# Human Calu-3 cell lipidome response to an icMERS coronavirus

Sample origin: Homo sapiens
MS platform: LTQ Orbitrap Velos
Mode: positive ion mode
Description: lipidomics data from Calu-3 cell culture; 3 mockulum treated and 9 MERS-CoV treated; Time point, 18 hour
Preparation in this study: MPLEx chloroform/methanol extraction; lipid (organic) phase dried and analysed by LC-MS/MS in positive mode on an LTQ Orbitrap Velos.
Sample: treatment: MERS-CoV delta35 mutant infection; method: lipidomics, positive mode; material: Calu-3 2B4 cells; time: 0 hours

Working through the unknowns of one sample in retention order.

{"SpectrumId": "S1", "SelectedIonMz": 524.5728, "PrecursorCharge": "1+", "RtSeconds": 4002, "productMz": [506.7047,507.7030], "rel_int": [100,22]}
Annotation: Reads as inorganic or metal-containing ion.

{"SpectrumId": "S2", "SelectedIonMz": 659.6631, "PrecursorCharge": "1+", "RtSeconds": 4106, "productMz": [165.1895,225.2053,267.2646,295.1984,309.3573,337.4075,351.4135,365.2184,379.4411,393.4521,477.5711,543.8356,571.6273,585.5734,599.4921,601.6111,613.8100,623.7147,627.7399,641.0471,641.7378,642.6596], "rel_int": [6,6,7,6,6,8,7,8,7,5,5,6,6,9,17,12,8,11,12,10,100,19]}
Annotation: Reads as inorganic or metal-containing ion.

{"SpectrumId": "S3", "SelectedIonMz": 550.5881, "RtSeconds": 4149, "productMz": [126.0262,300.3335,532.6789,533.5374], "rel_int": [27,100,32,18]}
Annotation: Tentative composition C37H76NO+. This scan alone may not settle the call.

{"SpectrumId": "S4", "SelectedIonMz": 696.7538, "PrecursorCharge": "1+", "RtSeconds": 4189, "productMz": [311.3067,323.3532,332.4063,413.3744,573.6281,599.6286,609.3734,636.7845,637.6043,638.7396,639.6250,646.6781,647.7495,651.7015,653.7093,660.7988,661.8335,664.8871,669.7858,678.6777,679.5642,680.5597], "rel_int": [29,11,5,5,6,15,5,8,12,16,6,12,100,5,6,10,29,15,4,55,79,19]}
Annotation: Reads as inorganic or metal-containing ion.

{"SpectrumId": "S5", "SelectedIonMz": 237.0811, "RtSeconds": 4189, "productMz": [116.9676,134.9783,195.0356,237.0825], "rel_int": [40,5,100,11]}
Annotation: Likely calcium adduct ion: CaC8H21O3S+.

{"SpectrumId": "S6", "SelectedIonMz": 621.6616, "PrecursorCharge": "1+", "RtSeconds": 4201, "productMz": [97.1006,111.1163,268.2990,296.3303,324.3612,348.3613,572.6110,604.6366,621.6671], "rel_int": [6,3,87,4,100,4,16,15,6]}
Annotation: C41H85N2O+; most likely C41H84N2O as [M+H]+. No structure assigned. Likely class: Carboxylic acids and derivatives.
Assigned peaks: m/z 621.6671 precursor | m/z 604.6366 C41H82NO+ (NH3 lost) | m/z 572.6110 C40H78N+ (CH7NO lost) | m/z 324.3612 C22H46N+ | m/z 296.3303 C20H42N+ | m/z 268.2990 C18H38N+ | m/z 97.1006 C7H13+

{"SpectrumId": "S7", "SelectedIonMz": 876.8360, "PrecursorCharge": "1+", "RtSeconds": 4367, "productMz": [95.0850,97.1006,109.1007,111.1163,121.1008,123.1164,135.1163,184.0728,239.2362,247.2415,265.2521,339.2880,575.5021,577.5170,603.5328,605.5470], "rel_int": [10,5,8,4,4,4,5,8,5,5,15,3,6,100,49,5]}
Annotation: Small ions: 135.1163 C10H15+, 109.1007 C8H13+, 97.1006 C7H13+, 95.0850 C7H11+.

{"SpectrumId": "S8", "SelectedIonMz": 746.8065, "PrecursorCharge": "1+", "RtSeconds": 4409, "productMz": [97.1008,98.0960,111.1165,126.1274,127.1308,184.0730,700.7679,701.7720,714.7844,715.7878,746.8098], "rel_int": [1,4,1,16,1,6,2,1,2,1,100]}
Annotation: Losses from the precursor: CH4O to 714.7844, C2H6O to 700.7679. Small ions: 126.1274 C8H16N+, 98.0960 C6H12N+.

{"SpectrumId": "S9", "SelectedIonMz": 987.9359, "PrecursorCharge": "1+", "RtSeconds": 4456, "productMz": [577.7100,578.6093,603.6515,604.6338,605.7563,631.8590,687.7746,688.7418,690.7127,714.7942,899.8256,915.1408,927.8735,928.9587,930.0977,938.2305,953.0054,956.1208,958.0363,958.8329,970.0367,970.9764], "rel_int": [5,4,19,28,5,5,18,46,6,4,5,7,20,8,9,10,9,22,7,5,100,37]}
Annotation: Tentative composition C63H123N2O5+. Another ion of the same compound would help confirm this.

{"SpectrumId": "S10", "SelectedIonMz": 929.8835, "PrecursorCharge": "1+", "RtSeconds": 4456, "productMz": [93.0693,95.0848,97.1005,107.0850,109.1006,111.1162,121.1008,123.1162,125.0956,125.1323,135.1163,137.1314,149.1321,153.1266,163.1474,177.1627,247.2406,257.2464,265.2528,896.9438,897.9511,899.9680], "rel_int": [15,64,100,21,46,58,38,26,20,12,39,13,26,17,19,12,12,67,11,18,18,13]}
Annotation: C61H117O5+; most likely C61H116O5 as [M+H]+. No structure assigned.
Assigned peaks: m/z 265.2528 C18H33O+ | m/z 257.2464 C16H33O2+ | m/z 247.2406 C18H31+ | m/z 177.1627 C13H21+ | m/z 163.1474 C12H19+ | m/z 153.1266 C10H17O+ | m/z 149.1321 C11H17+ | m/z 137.1314 C10H17+ | m/z 135.1163 C10H15+ | m/z 125.1323 C9H17+ | m/z 125.0956 C8H13O+ | m/z 123.1162 C9H15+ | m/z 121.1008 C9H13+ | m/z 111.1162 C8H15+ | m/z 109.1006 C8H13+ | m/z 107.0850 C8H11+ | m/z 97.1005 C7H13+ | m/z 95.0848 C7H11+ | m/z 93.0693 C7H9+

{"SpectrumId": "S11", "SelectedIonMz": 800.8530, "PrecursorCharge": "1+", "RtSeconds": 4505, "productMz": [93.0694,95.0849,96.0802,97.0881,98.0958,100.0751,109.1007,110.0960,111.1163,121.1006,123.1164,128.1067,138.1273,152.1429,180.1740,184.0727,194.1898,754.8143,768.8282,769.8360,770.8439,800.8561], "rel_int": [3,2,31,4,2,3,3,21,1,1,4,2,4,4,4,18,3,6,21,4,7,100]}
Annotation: Losses from the precursor: CH2O to 770.8439, CH4O to 768.8282, C2H6O to 754.8143. Small ions: 152.1429 C10H18N+, 138.1273 C9H16N+, 128.1067 C7H14NO+, 123.1164 C9H15+, 110.0960 C7H12N+, 109.1007 C8H13+, 98.0958 C6H12N+, 96.0802 C6H10N+, 95.0849 C7H11+, 93.0694 C7H9+.

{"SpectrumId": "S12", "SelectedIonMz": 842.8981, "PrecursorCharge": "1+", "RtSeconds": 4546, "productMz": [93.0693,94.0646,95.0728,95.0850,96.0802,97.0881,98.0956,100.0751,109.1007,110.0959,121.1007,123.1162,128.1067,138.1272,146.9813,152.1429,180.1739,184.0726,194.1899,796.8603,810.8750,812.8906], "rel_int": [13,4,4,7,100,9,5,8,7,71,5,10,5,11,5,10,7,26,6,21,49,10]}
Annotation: Losses from the precursor: CH2O to 812.8906, CH4O to 810.8750, C2H6O to 796.8603. Small ions: 152.1429 C10H18N+, 138.1272 C9H16N+, 123.1162 C9H15+, 121.1007 C9H13+, 110.0959 C7H12N+, 109.1007 C8H13+, 96.0802 C6H10N+, 95.0850 C7H11+, 93.0693 C7H9+.

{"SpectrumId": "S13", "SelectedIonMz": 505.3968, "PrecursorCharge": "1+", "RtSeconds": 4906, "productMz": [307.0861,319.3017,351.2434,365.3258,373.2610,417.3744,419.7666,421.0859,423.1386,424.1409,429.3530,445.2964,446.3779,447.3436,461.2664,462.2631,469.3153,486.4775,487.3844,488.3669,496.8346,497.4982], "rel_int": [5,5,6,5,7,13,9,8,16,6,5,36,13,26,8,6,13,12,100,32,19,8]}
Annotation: Tentative composition C30H53N2O4+.

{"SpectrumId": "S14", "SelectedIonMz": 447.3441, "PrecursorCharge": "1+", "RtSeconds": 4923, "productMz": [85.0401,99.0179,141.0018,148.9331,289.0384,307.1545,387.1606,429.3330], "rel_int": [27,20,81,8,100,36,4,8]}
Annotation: Small ions: 99.0179 C3H3N2O2+, 85.0401 C3H5N2O+.

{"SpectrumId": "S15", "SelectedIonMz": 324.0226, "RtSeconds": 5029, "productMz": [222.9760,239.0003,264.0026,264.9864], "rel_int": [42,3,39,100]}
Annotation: Losses from the precursor: C2H4O2 to 264.0026. Formula candidates: C8H16KNO8P+ (82% of fragment height). Top candidate: [M+K]+ of C8H16NO8P. If C8H16KNO8P+: fragments: 264.9864 C6H11KO7P+, 264.0026 C6H12KNO6P+, 222.9760 C4H9KO6P+.
